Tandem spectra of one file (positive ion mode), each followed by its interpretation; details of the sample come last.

{"spectrum_id": "S1", "prec_mz": 207.0949, "masses": [109.008,123.012,124.021,135.014,136.021,148.019,150.024,151.031,152.038,163.031,164.033,165.031,165.978,166.986,178.054,179.063,180.067,207.094], "heights": [68,82,102,56,231,44,871,520,60,537,107,50,90,1000,149,925,126,553], "annotation": ["","","C6H6NS+","","C7H6NS+","","C7H6N2S+•","C7H7N2S+","","C8H7N2S+","","","","","","C9H11N2S+","","C11H15N2S+ (precursor)"]}
-> Tentative composition C11H15N2S+. It comes off at 4.5 min.

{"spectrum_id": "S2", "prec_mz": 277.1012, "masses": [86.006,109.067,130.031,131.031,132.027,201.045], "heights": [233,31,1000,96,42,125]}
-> Candidate ion formulas, none certain: C14H17N2O2S+ (score 0.25, explains 61%). It comes off at 4.9 min.

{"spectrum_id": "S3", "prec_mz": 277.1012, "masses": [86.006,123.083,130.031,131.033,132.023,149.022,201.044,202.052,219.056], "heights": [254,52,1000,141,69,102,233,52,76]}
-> Candidate ion formulas, none certain: C14H17N2O2S+ (score 0.19, explains 48%). It comes off at 4.9 min.

{"spectrum_id": "S4", "prec_mz": 221.0741, "masses": [91.055,109.010,117.059,124.022,131.086,136.021,144.067,150.036,151.036,167.990,175.032,177.048,178.051,203.062,203.140,204.145,219.173,221.074], "heights": [43,91,57,56,42,273,39,581,47,43,47,957,135,69,62,69,79,1000], "annotation": ["C7H7+","C6H5S+","","","C10H11+","C7H6NS+","","C8H8NS+","","","C9H7N2S+","C9H9N2S+","","","","","","C11H13N2OS+ (precursor)"]}
-> [M+H]+ of C11H12N2OS, probably 2-(4-Morpholinyl)benzothiazole, c1ccc2sc(N3CCOCC3)nc2c1. A better scan would help confirm this. It comes off at 5.2 min.
Ranked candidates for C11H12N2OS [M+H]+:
2-(4-Morpholinyl)benzothiazole, c1ccc2sc(N3CCOCC3)nc2c1: 77%
other: 23%

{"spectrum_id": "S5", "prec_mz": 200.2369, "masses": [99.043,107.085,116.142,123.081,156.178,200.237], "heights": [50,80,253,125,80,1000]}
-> Tentative composition C13H30N+. A better scan would help confirm this. It comes off at 5.3 min.

{"spectrum_id": "S6", "prec_mz": 227.0636, "masses": [80.050,92.049,93.056,104.049,105.044,109.009,118.053,121.101,124.021,125.023,149.017,150.024,194.083,195.087,199.047,200.051,225.049,227.063], "heights": [40,59,32,15,18,48,22,12,326,19,123,77,59,16,13,14,15,1000], "annotation": ["C5H6N+","C6H6N+","","C7H6N+","C6H5N2+","C6H5S+","","","C6H6NS+","","C7H5N2S+","C7H6N2S+•","C13H10N2+•","","","C12H10NS+","","C13H11N2S+ (precursor)"]}
-> Tentatively N-phenyl-1,3-benzothiazol-2-amine, c1ccc(Nc2nc3ccccc3s2)cc1 (C13H10N2S, [M+H]+). It comes off at 6.2 min.
Ranked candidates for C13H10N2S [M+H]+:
N-phenyl-1,3-benzothiazol-2-amine, c1ccc(Nc2nc3ccccc3s2)cc1: 56%
other: 44%

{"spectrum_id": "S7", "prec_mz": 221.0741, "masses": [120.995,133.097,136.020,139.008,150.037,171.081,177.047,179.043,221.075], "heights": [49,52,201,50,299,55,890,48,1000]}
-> Candidate ion formulas, none certain: C11H13N2OS+ (score 0.81, explains 56%). Top candidate: [M+H]+ of C11H12N2OS. If C11H13N2OS+: fragment formulas: 177.047 C9H9N2S+, 150.037 C8H8NS+. It comes off at 6.4 min.

{"spectrum_id": "S8", "prec_mz": 542.3223, "masses": [81.071,86.096,123.117,124.999,137.133,146.981,147.985,184.073,185.075,209.075,240.098,337.273,338.277,339.281,359.252,483.249,484.250,542.321], "heights": [38,98,36,40,35,1000,51,685,45,43,37,763,176,37,61,726,157,247], "annotation": ["","C5H12N+","","","","C2H5NaO4P+","","","","","","C21H37O3+","","","","","","C26H50NNaO7P+ (precursor)"]}
-> Likely formula C26H50NO7P ([M+Na]+, ion C26H50NNaO7P+). It comes off at 6.7 min.

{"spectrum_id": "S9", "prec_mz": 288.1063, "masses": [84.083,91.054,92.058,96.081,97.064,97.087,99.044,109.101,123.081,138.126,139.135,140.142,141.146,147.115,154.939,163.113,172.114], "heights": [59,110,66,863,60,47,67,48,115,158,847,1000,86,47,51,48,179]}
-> Low-mass fragments fit 99.044 C5H7O2+, 97.064 C6H9O+, 96.081 C6H10N+, 91.054 C7H7+. It comes off at 6.8 min.

{"spectrum_id": "S10", "prec_mz": 542.3217, "masses": [86.097,123.041,137.057,146.982,184.073,197.080,209.076,223.095,235.131,237.109,253.106,281.139,295.114,295.153,311.143,337.278,483.247,542.323], "heights": [44,86,78,223,1000,53,49,52,50,46,48,48,59,61,67,191,140,48], "annotation": ["","","C6H10NaO2+","C2H5NaO4P+","","C10H13O4+","","C12H15O4+","","C11H18NaO4+","","","","","","","C23H41NaO7P+","C26H50NNaO7P+ (precursor)"]}
-> Tentative composition C26H50NNaO7P+. It comes off at 6.8 min.

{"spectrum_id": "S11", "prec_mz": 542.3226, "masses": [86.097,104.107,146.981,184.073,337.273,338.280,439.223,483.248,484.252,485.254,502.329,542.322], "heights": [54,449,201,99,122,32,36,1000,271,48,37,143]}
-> Ion formula C26H50NNaO7P+; adduct and structure open. It comes off at 6.8 min.

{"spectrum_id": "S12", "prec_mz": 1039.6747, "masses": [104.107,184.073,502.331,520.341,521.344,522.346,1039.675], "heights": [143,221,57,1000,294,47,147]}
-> Tentative composition C52H101N2O14P2+. Some main peaks are unassigned, so the spectrum may be mixed. It comes off at 6.8 min.

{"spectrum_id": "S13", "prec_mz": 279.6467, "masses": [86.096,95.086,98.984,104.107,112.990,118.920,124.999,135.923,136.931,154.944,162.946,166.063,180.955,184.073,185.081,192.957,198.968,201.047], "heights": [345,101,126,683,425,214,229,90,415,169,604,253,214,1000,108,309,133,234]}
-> No annotation. It comes off at 6.8 min.

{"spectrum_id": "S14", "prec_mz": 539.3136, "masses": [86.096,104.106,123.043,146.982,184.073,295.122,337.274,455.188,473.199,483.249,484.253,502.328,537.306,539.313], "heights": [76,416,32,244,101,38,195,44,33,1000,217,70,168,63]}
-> Precursor loses C4H8 to 483.249. Low-mass fragments fit 104.106 C5H14NO+, 86.096 C5H12N+. Commonly read as 104.106 (choline), though other structures fit. It comes off at 6.8 min.

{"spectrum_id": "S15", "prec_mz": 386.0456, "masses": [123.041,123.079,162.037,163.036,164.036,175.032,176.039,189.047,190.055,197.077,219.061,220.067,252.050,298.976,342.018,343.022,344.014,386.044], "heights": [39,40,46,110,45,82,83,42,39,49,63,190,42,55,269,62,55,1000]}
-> Likely formula C18H15N3OS3 ([M+H]+, ion C18H16N3OS3+). It comes off at 6.9 min.

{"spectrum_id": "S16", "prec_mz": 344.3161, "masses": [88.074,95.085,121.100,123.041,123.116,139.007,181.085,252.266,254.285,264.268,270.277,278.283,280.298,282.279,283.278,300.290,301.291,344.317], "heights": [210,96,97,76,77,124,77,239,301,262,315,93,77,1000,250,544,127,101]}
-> Ion formula C20H42NO3+; adduct and structure open. A better scan would help confirm this. It comes off at 7.1 min.

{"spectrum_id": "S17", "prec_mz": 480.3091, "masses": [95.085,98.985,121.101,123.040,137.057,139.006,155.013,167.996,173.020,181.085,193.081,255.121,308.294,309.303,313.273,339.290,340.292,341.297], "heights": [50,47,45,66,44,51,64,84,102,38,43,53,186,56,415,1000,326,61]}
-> Ion formula C23H47NO7P+; adduct and structure open. It comes off at 7.1 min.

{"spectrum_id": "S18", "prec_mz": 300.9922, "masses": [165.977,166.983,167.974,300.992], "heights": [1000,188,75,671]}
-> Candidate ion formulas, none certain: C10H6FN2O6S+ (score 0.62, explains 58%). Top candidate: [M+H]+ of C10H5FN2O6S. It comes off at 7.3 min.

{"spectrum_id": "S19", "prec_mz": 629.3513, "masses": [123.040,137.057,179.065,181.083,185.040,197.078,203.051,209.076,237.111,323.149,341.155,367.170,449.285,467.298,468.301,626.401,627.388,629.351], "heights": [193,173,62,126,122,94,479,105,72,74,95,66,101,805,272,195,83,1000], "annotation": ["","C6H10NaO2+","","C8H14NaO3+","","C8H14NaO4+","C6H12NaO6+","","C13H17O4+","","C15H26NaO7+","","C24H42NaO6+","","","","","C30H54NaO12+ (precursor)"]}
-> Likely formula C30H54O12 ([M+Na]+, ion C30H54NaO12+). It comes off at 7.3 min.
Ranked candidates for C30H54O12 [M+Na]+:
CCCCCCCCC=CCCCCCCCC(=O)OCC1OC(CO)(OC2OC(CO)C(O)C(O)C2O)C(O)C1O: 15%
CCCCCCCCC=CCCCCCCCC(=O)OCC1OC(OC2OC(CO)C(O)C(O)C2O)C(O)C(O)C1O: 9%
CCCCCCCCC=CCCCCCCCC(=O)OCC1(OC2OC(CO)C(O)C(O)C2O)OC(CO)C(O)C1O: 9%
CCCCCCCCC=CCCCCCCCC(=O)OC1C(O)C(CO)OC1(CO)OC1OC(CO)C(O)C(O)C1O: 6%
CCCCCCCCC=CCCCCCCCC(=O)OCC1OC(OC2(CO)OC(CO)C(O)C2O)C(O)C(O)C1O: 4%
other: 57%

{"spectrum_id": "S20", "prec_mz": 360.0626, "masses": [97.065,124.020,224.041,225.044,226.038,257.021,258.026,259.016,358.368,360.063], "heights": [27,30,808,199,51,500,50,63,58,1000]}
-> No confident match or formula. It comes off at 8.0 min.

{"spectrum_id": "S21", "prec_mz": 834.6024, "masses": [86.095,123.041,146.981,184.073,185.078,197.078,271.118,629.552,630.550,651.534,652.537,653.544,775.523,776.531,777.543,834.600], "heights": [43,41,207,1000,46,66,35,73,38,197,135,41,207,98,32,303], "annotation": ["C5H12N+","","","C5H15NO4P+","","","","","","C43H71O4+","","C36H78O7P+","C45H76O8P+","","","C48H85NO8P+ (precursor)"]}
-> Likely formula C48H84NO8P ([M+H]+, ion C48H85NO8P+). It comes off at 8.0 min.

{"spectrum_id": "S22", "prec_mz": 475.2981, "masses": [95.084,97.065,123.040,137.057,175.018,197.081,209.078,251.047,252.050,271.113,307.109,308.112,363.172,364.176,419.237,473.325], "heights": [34,32,67,43,30,46,34,792,102,49,1000,134,817,125,51,53], "annotation": ["","","","","","","","C12H12O4P+","","","C16H20O4P+","","","","",""]}
-> Likely formula C28H43O4P ([M+H]+, ion C28H44O4P+). It comes off at 8.3 min.
Ranked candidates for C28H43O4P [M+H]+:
bis(2,4-ditert-butylphenyl) hydrogen phosphate, CC(C)(C)c1ccc(OP(=O)(O)Oc2ccc(C(C)(C)C)cc2C(C)(C)C)c(C(C)(C)C)c1: 30%
bis(2,6-ditert-butylphenyl) hydrogen phosphate, CC(C)(C)c1cccc(C(C)(C)C)c1OP(=O)(O)Oc1c(C(C)(C)C)cccc1C(C)(C)C: 7%
CC(C)(C)CC(C)(C)c1ccc(OP(=O)(O)Oc2ccc(C(C)(C)CC(C)(C)C)cc2)cc1: 4%
bis(3,5-ditert-butylphenyl) hydrogen phosphate, CC(C)(C)c1cc(OP(=O)(O)Oc2cc(C(C)(C)C)cc(C(C)(C)C)c2)cc(C(C)(C)C)c1: 3%
other: 56%

{"spectrum_id": "S23", "prec_mz": 312.2899, "masses": [83.087,85.100,88.076,95.085,107.085,109.101,113.060,121.098,123.040,123.115,135.117,137.058,179.066,179.104,181.082,221.114,237.109,312.291], "heights": [58,52,1000,154,114,152,55,59,58,53,54,100,62,79,177,100,154,477], "annotation": ["","C6H13+","C4H10NO+","C7H11+","C8H11+","C8H13+","C6H9O2+","","","","C10H15+","","","","","","","C19H38NO2+ (precursor)"]}
-> Ion formula C19H38NO2+; adduct and structure open. A better scan would help confirm this. It comes off at 8.4 min.

{"spectrum_id": "S24", "prec_mz": 312.2897, "masses": [70.065,81.069,88.076,89.080,93.070,95.085,109.101,121.100,123.042,139.110,147.116,181.083,312.290], "heights": [31,39,1000,33,32,100,74,36,46,38,32,64,774], "annotation": ["","","C4H10NO+","","","C7H11+","C8H13+","","","","","","C19H38NO2+ (precursor)"]}
-> Ion formula C19H38NO2+; adduct and structure open. A better scan would help confirm this. It comes off at 8.5 min.

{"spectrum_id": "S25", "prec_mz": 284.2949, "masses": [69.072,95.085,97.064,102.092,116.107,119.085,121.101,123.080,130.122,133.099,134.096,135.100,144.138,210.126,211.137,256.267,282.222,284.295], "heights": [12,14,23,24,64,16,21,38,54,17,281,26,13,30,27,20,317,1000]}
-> Tentative composition C18H38NO+. It comes off at 8.7 min.

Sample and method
Source given for the study: food metagenome
Acquired on: maXis
Preparation in this study: Ethanol extraction; C18 reversed-phase UHPLC; Bruker maXis Impact QTOF, positive polarity, LC-MS and LC-MS/MS.
Extract: ethanol
Material: food
Setting: Amazon food
Method: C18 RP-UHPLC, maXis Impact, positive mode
Food: Traditional cake
Title: UrbanizationGradient Foods
Keywords: food, amazon
